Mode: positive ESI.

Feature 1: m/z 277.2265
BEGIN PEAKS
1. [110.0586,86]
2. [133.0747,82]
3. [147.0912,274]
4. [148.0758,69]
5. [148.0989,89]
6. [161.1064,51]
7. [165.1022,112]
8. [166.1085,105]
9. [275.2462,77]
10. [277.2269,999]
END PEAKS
Ion formula probably C17H29N2O+. Estimated probability 0.65. Retention time: 8.8 min.
Fragment ions: 110.0586: C6H8NO+; 133.0747: C8H9N2+; 147.0912: C9H11N2+; 148.0758: C9H10NO+; 148.0989: C9H12N2+•; 161.1064: C10H13N2+; 165.1022: C9H13N2O+; 166.1085: C9H14N2O+•; 277.2269: C17H29N2O+ (precursor)

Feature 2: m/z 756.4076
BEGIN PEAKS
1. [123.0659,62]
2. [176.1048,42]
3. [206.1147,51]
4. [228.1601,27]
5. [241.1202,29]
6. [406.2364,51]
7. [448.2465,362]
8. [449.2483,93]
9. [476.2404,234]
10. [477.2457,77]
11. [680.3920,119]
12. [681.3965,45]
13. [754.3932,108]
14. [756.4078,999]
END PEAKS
Tentative formulas, best first: C45H58NO9+ 0.14. Retention time: 8.8 min.

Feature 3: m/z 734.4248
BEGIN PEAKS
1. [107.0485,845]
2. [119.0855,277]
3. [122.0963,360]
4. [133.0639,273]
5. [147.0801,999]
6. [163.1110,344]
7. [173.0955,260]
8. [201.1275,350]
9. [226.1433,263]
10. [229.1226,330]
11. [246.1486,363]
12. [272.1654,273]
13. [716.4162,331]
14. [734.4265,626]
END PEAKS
Precursor loses H2O to 716.4162. Low-mass fragments fit 122.0963 C8H12N+, 119.0855 C9H11+. Retention time: 8.8 min.

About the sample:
Species: Burkholderia
Mass spectrometer: impact
Preparation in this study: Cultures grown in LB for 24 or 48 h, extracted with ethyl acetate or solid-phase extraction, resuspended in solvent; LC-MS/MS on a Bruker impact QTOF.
Time: 48 h
Extract: ethyl acetate
Strain: Burkholderia thailandensis E264
Medium: LB
Data set: Burkholderia trimethoprim LB
Repository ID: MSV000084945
